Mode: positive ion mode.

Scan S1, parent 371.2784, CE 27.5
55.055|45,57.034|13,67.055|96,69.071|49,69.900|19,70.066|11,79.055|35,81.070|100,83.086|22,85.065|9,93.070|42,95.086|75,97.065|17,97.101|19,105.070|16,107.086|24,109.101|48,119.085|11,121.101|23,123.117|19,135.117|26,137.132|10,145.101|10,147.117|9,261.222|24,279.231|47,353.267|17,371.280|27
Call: Fragments with one fitting formula: 147.117 C11H15+, 137.132 C10H17+, 135.117 C10H15+, 123.117 C9H15+, 121.101 C9H13+, 119.085 C9H11+, 109.101 C8H13+, 107.086 C8H11+, 105.070 C8H9+, 97.101 C7H13+, 97.065 C6H9O+, 95.086 C7H11+, 93.070 C7H9+, 85.065 C5H9O+, 83.086 C6H11+, 81.070 C6H9+, 79.055 C6H7+. Formula: undetermined. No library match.

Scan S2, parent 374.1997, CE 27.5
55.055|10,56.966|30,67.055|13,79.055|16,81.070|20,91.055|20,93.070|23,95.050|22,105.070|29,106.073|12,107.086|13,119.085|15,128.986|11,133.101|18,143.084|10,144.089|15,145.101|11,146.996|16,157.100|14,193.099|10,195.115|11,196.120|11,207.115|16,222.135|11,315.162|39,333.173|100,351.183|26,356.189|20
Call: Fragments with one fitting formula: 145.101 C11H13+, 133.101 C10H13+, 119.085 C9H11+, 107.086 C8H11+, 105.070 C8H9+, 95.050 C6H7O+, 93.070 C7H9+, 91.055 C7H7+, 81.070 C6H9+, 79.055 C6H7+, 67.055 C5H7+. Formula: undetermined. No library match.

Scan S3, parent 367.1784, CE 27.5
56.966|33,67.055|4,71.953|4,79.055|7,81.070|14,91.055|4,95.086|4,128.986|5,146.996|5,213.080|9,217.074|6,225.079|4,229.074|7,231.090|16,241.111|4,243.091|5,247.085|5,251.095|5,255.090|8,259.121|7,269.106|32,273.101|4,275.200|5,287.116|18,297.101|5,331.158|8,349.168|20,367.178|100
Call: Reads as metal adduct ion. Confidence 0.56.

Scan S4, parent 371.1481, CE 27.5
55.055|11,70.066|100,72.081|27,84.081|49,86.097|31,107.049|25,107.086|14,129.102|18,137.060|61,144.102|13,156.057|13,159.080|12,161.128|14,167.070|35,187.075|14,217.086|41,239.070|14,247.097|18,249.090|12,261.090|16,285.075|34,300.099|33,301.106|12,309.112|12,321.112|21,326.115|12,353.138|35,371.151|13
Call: Losses from the precursor: H2O to 353.138. Fragments with one fitting formula: 161.128 C7H17N2O2+, 159.080 C11H11O+, 144.102 C7H14NO2+, 129.102 C6H13N2O+, 107.086 C8H11+, 107.049 C7H7O+, 86.097 C5H12N+, 84.081 C5H10N+, 72.081 C4H10N+. Formula: undetermined. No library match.

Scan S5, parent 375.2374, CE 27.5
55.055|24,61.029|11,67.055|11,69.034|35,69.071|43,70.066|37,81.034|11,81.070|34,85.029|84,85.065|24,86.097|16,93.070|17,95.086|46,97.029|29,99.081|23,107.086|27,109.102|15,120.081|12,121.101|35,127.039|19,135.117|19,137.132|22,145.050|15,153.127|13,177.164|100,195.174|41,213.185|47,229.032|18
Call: Losses from the precursor: C6H10O5 to 213.185, C6H12O6 to 195.174. Fragments with one fitting formula: 153.127 C10H17O+, 137.132 C10H17+, 135.117 C10H15+, 127.039 C6H7O3+, 121.101 C9H13+, 120.081 C8H10N+, 109.102 C8H13+, 107.086 C8H11+, 99.081 C6H11O+, 97.029 C5H5O2+, 95.086 C7H11+, 93.070 C7H9+, 86.097 C5H12N+, 85.065 C5H9O+, 85.029 C4H5O2+, 81.070 C6H9+, 81.034 C5H5O+, 70.066 C4H8N+, 67.055 C5H7+. Formula: undetermined. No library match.

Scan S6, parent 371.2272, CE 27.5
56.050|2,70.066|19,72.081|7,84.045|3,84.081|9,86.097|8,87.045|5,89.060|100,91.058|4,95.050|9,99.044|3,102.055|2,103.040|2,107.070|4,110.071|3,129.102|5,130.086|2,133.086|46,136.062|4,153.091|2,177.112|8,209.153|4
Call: Fragments with one fitting formula: 133.086 C6H13O3+, 95.050 C6H7O+, 89.060 C4H9O2+, 87.045 C4H7O2+, 86.097 C5H12N+, 84.081 C5H10N+, 72.081 C4H10N+. Formula: undetermined. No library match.

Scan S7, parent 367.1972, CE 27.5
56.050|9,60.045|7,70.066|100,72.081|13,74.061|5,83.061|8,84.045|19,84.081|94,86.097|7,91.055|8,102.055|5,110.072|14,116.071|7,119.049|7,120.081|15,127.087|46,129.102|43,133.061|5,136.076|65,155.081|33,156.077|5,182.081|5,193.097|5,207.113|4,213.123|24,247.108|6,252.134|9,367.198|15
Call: Fragments with one fitting formula: 155.081 C7H11N2O2+, 136.076 C8H10NO+, 129.102 C6H13N2O+, 127.087 C6H11N2O+, 120.081 C8H10N+, 116.071 C5H10NO2+, 110.072 C5H8N3+, 102.055 C4H8NO2+, 91.055 C7H7+, 86.097 C5H12N+, 84.081 C5H10N+, 84.045 C4H6NO+, 83.061 C4H7N2+, 72.081 C4H10N+. Formula: undetermined. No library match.

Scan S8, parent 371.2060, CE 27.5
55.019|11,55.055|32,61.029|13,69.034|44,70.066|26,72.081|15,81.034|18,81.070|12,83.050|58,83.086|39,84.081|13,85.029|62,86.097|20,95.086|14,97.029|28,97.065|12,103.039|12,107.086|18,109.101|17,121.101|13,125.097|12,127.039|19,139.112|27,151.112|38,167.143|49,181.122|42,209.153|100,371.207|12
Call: Losses from the precursor: C6H10O5 to 209.153. Fragments with one fitting formula: 167.143 C11H19O+, 151.112 C10H15O+, 139.112 C9H15O+, 127.039 C6H7O3+, 125.097 C8H13O+, 121.101 C9H13+, 109.101 C8H13+, 107.086 C8H11+, 103.039 C4H7O3+, 97.065 C6H9O+, 97.029 C5H5O2+, 95.086 C7H11+, 86.097 C5H12N+, 85.029 C4H5O2+, 83.086 C6H11+, 83.050 C5H7O+, 81.070 C6H9+, 81.034 C5H5O+. Formula: undetermined. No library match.

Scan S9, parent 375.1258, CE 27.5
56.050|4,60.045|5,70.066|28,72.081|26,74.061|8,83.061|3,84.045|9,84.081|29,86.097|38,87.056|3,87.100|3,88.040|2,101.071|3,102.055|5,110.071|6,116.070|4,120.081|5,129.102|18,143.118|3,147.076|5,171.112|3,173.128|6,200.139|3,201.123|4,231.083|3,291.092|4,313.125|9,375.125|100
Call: Fragments with one fitting formula: 173.128 C8H17N2O2+, 147.076 C5H11N2O3+, 129.102 C6H13N2O+, 120.081 C8H10N+, 116.070 C5H10NO2+, 110.071 C5H8N3+, 102.055 C4H8NO2+, 101.071 C4H9N2O+, 88.040 C3H6NO2+, 87.056 C3H7N2O+, 86.097 C5H12N+, 84.081 C5H10N+, 84.045 C4H6NO+, 83.061 C4H7N2+, 74.061 C3H8NO+, 72.081 C4H10N+, 70.066 C4H8N+, 56.050 C3H6N+. Formula: undetermined. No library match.

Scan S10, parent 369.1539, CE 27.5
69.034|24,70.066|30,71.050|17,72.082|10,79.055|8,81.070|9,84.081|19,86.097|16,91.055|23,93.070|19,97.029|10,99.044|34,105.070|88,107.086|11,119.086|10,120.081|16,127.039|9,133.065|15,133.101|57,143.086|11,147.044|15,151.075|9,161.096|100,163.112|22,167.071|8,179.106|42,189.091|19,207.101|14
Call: Losses from the precursor: C6H10O5 to 207.101, C6H12O6 to 189.091. Fragments with one fitting formula: 167.071 C9H11O3+, 163.112 C11H15O+, 143.086 C11H11+, 133.101 C10H13+, 127.039 C6H7O3+, 120.081 C8H10N+, 119.086 C9H11+, 107.086 C8H11+, 105.070 C8H9+, 99.044 C5H7O2+, 97.029 C5H5O2+, 93.070 C7H9+, 91.055 C7H7+, 86.097 C5H12N+, 84.081 C5H10N+, 81.070 C6H9+, 79.055 C6H7+, 71.050 C4H7O+, 70.066 C4H8N+. Formula: undetermined. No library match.

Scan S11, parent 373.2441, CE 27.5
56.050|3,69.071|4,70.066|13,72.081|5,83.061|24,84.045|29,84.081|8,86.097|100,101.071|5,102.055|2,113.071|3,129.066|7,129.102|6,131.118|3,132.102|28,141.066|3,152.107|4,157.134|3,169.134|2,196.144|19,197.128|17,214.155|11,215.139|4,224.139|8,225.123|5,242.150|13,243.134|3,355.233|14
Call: Tentatively Gln-Leu-Ile, CCC(C)C(NC(=O)C(CC(C)C)NC(=O)C(N)CCC(N)=O)C(=O)O or a related isomer (C17H32N4O5, [M+H]+). Confidence 0.51.
Annotated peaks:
- 355.233 C17H31N4O4+ (loss of H2O)
- 242.150 C11H20N3O3+ (loss of C6H13NO2)
- 224.139 C11H18N3O2+ (loss of C6H15NO3)
- 215.139 C10H19N2O3+ (loss of C7H14N2O2)
- 214.155 C10H20N3O2+ (loss of C7H13NO3)
- 197.128 C10H17N2O2+ (loss of C7H16N2O3)
- 196.144 C10H18N3O+ (loss of C7H15NO4)
- 152.107 C9H14NO+
- 132.102 C6H14NO2+
- 129.102 C6H13N2O+
- 129.066 C5H9N2O2+
- 101.071 C4H9N2O+
- 86.097 C5H12N+
- 84.081 C5H10N+
- 84.045 C4H6NO+
- 83.061 C4H7N2+
- 72.081 C4H10N+
- 70.066 C4H8N+
- 69.071 C5H9+

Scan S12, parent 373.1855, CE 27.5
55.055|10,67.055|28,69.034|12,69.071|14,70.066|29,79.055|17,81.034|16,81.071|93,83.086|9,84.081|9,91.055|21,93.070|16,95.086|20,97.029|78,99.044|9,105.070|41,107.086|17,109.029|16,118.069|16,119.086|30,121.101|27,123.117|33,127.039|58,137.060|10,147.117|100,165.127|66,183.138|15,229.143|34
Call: Fragments with one fitting formula: 165.127 C11H17O+, 147.117 C11H15+, 127.039 C6H7O3+, 123.117 C9H15+, 121.101 C9H13+, 119.086 C9H11+, 109.029 C6H5O2+, 107.086 C8H11+, 105.070 C8H9+, 99.044 C5H7O2+, 97.029 C5H5O2+, 95.086 C7H11+, 93.070 C7H9+, 91.055 C7H7+, 83.086 C6H11+, 81.071 C6H9+, 81.034 C5H5O+, 79.055 C6H7+, 69.071 C5H9+, 69.034 C4H5O+. Formula: undetermined. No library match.

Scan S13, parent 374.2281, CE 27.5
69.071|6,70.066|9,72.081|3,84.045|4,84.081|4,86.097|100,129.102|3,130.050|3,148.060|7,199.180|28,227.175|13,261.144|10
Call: Tentatively Ile-Ile-Glu, CCC(C)C(N)C(=O)NC(C(=O)NC(CCC(=O)O)C(=O)O)C(C)CC or a related isomer (C17H31N3O6, [M+H]+). Confidence 0.51.
Structure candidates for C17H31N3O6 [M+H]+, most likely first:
- Ile-Ile-Glu, CCC(C)C(N)C(=O)NC(C(=O)NC(CCC(=O)O)C(=O)O)C(C)CC 17%
- Leu-Leu-Glu, CC(C)CC(N)C(=O)NC(CC(C)C)C(=O)NC(CCC(=O)O)C(=O)O 10%
- Ile-Leu-Glu, CCC(C)C(N)C(=O)NC(CC(C)C)C(=O)NC(CCC(=O)O)C(=O)O 7%
- Leu-Ile-Glu, CCC(C)C(NC(=O)C(N)CC(C)C)C(=O)NC(CCC(=O)O)C(=O)O 5%
- something else 61%
Annotated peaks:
- 261.144 C11H21N2O5+ (loss of C6H11NO)
- 227.175 C12H23N2O2+ (loss of C5H9NO4)
- 199.180 C11H23N2O+ (loss of C6H9NO5)
- 148.060 C5H10NO4+
- 86.097 C5H12N+
- 70.066 C4H8N+
- 69.071 C5H9+

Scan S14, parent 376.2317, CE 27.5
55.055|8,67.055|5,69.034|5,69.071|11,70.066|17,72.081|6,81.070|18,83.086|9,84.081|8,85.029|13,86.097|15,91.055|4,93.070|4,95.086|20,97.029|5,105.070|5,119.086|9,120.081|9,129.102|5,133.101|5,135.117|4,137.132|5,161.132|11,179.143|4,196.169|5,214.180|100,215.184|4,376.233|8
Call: Likely formula C18H33NO7 ([M+H]+, ion C18H34NO7+). Confidence 0.75.
Annotated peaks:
- 376.233 precursor
- 214.180 C12H24NO2+ (loss of C6H10O5)
- 196.169 C12H22NO+ (loss of C6H12O6)
- 179.143 C12H19O+ (loss of C6H15NO6)
- 161.132 C12H17+
- 137.132 C10H17+
- 135.117 C10H15+
- 133.101 C10H13+
- 120.081 C8H10N+
- 119.086 C9H11+
- 105.070 C8H9+
- 97.029 C5H5O2+
- 95.086 C7H11+
- 91.055 C7H7+
- 86.097 C5H12N+
- 85.029 C4H5O2+
- 84.081 C5H10N+
- 83.086 C6H11+
- 81.070 C6H9+
- 72.081 C4H10N+
- 70.066 C4H8N+
- 69.071 C5H9+
- 69.034 C4H5O+
- 67.055 C5H7+
- 55.055 C4H7+

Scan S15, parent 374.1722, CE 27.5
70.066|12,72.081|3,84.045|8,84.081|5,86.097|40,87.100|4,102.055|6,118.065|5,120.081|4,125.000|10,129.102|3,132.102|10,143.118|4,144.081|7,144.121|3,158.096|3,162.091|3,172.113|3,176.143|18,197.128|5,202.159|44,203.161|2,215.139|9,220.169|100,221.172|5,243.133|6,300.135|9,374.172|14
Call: Fragments with one fitting formula: 144.081 C10H10N+, 132.102 C6H14NO2+, 102.055 C4H8NO2+, 86.097 C5H12N+, 84.081 C5H10N+, 84.045 C4H6NO+, 70.066 C4H8N+. Ranked ion formulas (unconfirmed): C17H29NO6P+ (80% of fragment height). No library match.

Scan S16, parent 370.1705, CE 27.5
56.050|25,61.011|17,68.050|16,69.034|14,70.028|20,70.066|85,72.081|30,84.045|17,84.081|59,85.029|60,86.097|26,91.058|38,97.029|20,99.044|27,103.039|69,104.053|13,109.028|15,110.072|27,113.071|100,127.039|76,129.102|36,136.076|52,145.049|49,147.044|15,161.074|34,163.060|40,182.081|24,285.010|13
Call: Fragments with one fitting formula: 136.076 C8H10NO+, 129.102 C6H13N2O+, 127.039 C6H7O3+, 113.071 C5H9N2O+, 110.072 C5H8N3+, 109.028 C6H5O2+, 103.039 C4H7O3+, 99.044 C5H7O2+, 97.029 C5H5O2+, 86.097 C5H12N+, 85.029 C4H5O2+, 84.081 C5H10N+, 84.045 C4H6NO+, 69.034 C4H5O+. Formula: undetermined. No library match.

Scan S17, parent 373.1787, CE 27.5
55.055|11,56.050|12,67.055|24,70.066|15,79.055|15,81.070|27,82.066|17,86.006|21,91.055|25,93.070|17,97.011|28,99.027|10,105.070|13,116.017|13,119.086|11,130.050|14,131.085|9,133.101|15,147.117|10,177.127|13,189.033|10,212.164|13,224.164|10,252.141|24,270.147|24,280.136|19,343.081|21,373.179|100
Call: Ranked ion formulas (unconfirmed): C17H29N2O5S+ (65% of fragment height). If right, neutral C17H28N2O5S, [M+H]+. Under C17H29N2O5S+: main product ions: 280.136 C15H22NO2S+, 224.164 C13H22NO2+, 212.164 C12H22NO2+, 177.127 C12H17O+, 147.117 C11H15+, 133.101 C10H13+, 131.085 C10H11+, 130.050 C5H8NO3+, 119.086 C9H11+, 116.017 C4H6NOS+, 105.070 C8H9+, 99.027 C5H7S+, 97.011 C5H5S+, 93.070 C7H9+, 91.055 C7H7+, 86.006 C3H4NS+, 82.066 C5H8N+, 81.070 C6H9+, 79.055 C6H7+, 70.066 C4H8N+, 67.055 C5H7+, 56.050 C3H6N+, 55.055 C4H7+. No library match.

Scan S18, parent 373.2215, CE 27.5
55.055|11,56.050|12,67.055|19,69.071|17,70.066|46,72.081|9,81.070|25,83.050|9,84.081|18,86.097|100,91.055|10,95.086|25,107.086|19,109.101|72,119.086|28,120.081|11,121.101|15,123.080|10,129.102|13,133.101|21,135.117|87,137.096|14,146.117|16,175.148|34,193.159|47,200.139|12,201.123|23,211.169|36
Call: Losses from the precursor: C6H10O5 to 211.169, C6H12O6 to 193.159. Fragments with one fitting formula: 146.117 C7H16NO2+, 137.096 C9H13O+, 135.117 C10H15+, 133.101 C10H13+, 123.080 C8H11O+, 121.101 C9H13+, 120.081 C8H10N+, 119.086 C9H11+, 109.101 C8H13+, 107.086 C8H11+, 95.086 C7H11+, 91.055 C7H7+, 86.097 C5H12N+, 84.081 C5H10N+, 83.050 C5H7O+, 81.070 C6H9+, 72.081 C4H10N+. Formula: undetermined. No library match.

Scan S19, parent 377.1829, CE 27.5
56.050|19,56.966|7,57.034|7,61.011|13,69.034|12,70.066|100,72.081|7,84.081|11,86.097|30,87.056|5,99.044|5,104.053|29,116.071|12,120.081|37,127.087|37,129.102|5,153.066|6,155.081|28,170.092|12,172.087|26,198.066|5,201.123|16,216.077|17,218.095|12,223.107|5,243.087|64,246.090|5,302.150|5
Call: Fragments with one fitting formula: 172.087 C10H10N3+, 170.092 C7H12N3O2+, 155.081 C7H11N2O2+, 153.066 C7H9N2O2+, 129.102 C6H13N2O+, 127.087 C6H11N2O+, 120.081 C8H10N+, 116.071 C5H10NO2+, 86.097 C5H12N+, 84.081 C5H10N+, 72.081 C4H10N+, 70.066 C4H8N+, 69.034 C4H5O+. Formula: undetermined. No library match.

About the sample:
Species named by the depositors: Polygonatum cyrtonema
Acquired on: Q Exactive
Dataset: Reference metabolome of Polygonatum cyrtonema, several tissues, redundant spectra removed
